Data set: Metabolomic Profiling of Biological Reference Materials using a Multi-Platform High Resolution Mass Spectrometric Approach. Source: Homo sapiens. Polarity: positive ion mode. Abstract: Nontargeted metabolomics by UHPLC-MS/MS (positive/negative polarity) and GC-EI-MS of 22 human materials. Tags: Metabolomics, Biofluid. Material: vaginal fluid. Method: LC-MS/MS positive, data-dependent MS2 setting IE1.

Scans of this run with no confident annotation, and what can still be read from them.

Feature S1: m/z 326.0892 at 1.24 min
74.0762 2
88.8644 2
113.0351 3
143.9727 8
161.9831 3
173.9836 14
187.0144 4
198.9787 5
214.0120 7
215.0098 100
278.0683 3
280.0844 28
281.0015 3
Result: Ranked ion formulas (unconfirmed): C13H17N3O5P+ 0.14; C11H20NO8S+ 0.09. Precursor loses CH2O2 to 280.0844.

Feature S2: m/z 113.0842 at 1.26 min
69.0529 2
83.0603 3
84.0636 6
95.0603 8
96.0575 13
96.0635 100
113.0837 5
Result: Precursor loses NH3 to 96.0575.

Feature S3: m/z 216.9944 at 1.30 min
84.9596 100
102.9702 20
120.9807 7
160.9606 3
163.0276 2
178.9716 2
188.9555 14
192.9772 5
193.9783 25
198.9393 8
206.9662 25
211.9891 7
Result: Reads as inorganic or metal-containing ion. (p = 0.80)

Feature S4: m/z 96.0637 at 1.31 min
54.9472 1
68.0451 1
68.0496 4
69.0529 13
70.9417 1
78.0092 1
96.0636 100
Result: Precursor loses HCN to 69.0529.

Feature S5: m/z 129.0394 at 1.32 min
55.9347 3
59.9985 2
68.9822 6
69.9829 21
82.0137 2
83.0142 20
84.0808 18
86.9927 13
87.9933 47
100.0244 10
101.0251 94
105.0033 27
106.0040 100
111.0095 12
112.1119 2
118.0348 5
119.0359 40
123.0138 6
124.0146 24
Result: Precursor loses C3H6 to 86.9927.

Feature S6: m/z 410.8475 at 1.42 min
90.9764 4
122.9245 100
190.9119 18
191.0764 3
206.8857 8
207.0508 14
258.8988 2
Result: Reads as inorganic or metal-containing ion. (p = 0.80)

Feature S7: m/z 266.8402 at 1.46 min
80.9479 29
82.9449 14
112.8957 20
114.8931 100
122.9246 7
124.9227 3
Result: Reads as inorganic or metal-containing ion. (p = 0.65)

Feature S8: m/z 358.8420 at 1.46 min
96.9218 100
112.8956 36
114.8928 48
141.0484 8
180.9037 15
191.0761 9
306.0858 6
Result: Reads as inorganic or metal-containing ion. (p = 0.65)

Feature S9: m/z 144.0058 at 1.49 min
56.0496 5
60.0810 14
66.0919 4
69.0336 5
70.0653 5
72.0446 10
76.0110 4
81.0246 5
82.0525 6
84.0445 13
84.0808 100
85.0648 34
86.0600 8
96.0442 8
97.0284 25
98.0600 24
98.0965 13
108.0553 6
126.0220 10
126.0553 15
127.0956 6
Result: Not annotated.

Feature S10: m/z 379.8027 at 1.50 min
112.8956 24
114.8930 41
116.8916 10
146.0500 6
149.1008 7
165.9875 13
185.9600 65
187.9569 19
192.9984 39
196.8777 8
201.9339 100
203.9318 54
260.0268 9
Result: Reads as inorganic or metal-containing ion. (p = 0.65)

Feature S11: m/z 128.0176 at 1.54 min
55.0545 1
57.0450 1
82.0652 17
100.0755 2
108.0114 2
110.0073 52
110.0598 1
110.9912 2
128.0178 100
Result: Precursor loses H2O to 110.0073.

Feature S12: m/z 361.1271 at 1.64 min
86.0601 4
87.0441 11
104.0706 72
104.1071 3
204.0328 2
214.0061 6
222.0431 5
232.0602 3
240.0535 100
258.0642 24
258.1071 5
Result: By mass alone: 104.0706 C4H10NO2+, 87.0441 C4H7O2+.

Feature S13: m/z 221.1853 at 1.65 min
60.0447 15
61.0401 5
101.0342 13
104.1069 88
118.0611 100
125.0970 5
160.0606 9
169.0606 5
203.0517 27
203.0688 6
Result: By mass alone: 104.1069 C5H14NO+, 60.0447 C2H6NO+. Possible markers: 104.1069 (choline).

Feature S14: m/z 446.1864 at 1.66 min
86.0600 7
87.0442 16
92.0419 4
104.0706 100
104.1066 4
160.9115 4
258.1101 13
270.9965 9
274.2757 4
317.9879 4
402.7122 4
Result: Ion formula probably C16H32NO13+. A better scan would help confirm this. (p = 0.69).
Possible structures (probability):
  O=C(O)CCCOC1OC(CO)C(OC2OC(CO)C(O)C(O)C2O)C(O)C1O as [M+NH4]+ (0.10)
  CC(O)N(OCC1OC(OC2(CO)OC(CO)C(O)C2O)C(O)C(O)C1O)C(C)O as [M+H]+ (0.09)
  OCCN(CCO)OCC1OC(OC2(CO)OC(CO)C(O)C2O)C(O)C(O)C1O as [M+H]+ (0.08)
  CC(C)OC(=O)OC1OC(CO)C(OC2OC(CO)C(O)C(O)C2O)C(O)C1O as [M+NH4]+ (0.03)
  something else (0.70)

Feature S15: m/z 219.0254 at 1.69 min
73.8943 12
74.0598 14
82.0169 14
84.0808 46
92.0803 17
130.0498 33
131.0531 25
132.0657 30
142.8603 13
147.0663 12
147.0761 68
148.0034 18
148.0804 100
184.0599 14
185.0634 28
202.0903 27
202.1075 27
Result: No confident match or formula.

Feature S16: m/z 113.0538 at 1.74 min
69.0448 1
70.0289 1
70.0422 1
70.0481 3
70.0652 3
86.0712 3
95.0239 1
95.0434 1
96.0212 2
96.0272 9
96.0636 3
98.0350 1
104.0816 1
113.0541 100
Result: Precursor loses NH3 to 96.0272, H2O to 95.0434, HNCO to 70.0481.

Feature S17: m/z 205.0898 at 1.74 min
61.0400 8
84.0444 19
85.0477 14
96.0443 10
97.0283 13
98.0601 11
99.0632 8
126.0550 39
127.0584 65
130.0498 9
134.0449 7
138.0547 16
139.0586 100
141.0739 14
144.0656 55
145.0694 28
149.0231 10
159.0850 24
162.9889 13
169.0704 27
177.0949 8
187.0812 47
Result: The ion is C8H14NO5+. The selected precursor is its M+1 isotope peak.

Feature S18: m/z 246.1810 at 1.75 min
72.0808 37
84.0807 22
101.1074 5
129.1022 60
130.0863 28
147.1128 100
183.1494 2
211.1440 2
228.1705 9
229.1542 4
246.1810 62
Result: Assigned ions: 147.1128 C6H15N2O2+, 129.1022 C6H13N2O+. Tentatively Valyllysine, CC(C)C(N)C(=O)NC(CCCCN)C(=O)O or a related isomer (C11H23N3O3, [M+H]+). Likely class: Carboxylic acids and derivatives. (p = 0.52).
Possible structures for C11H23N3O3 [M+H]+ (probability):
  Valyllysine, CC(C)C(N)C(=O)NC(CCCCN)C(=O)O (0.52)
  something else (0.48)

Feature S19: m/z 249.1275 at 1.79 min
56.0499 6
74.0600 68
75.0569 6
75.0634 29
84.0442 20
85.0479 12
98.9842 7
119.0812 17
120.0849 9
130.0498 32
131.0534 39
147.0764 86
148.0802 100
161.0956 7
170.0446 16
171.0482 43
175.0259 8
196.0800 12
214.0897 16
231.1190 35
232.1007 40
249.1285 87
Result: Precursor loses NH3 to 232.1007, H2O + NH3 to 214.0897. By mass alone: 147.0764 C5H11N2O3+, 130.0498 C5H8NO3+, 119.0812 C4H11N2O2+, 84.0442 C4H6NO+, 74.0600 C3H8NO+, 56.0499 C3H6N+. Possible markers: 84.0442 (glutamate or glutamine fragment).

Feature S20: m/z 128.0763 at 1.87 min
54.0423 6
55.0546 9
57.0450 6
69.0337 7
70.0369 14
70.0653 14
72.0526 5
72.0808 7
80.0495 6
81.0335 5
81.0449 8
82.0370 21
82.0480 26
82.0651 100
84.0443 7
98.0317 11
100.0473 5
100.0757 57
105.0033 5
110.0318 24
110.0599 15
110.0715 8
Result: Unassigned.

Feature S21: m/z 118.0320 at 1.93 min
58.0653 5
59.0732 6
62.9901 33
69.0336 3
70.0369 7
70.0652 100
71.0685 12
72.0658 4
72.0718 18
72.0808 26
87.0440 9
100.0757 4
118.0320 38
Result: Fragment formulas: 70.0652 C4H8N+, 62.9901 CH3OS+, 58.0653 C3H8N+. Likely formula C4H7NOS ([M+H]+, ion C4H8NOS+). (p = 0.79)

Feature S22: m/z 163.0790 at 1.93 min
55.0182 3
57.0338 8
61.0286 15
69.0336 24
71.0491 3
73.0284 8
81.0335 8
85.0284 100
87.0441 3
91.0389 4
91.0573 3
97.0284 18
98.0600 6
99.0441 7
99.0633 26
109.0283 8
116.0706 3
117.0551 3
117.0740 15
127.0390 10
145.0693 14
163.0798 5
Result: Ranked ion formulas (unconfirmed): C7H15O2S+ 0.47. Precursor loses H2O to 145.0693, CH2O2 to 117.0740, CH2O2 + H2O to 99.0633. By mass alone: 73.0284 C3H5O2+, 61.0286 C2H5O2+, 57.0338 C3H5O+.
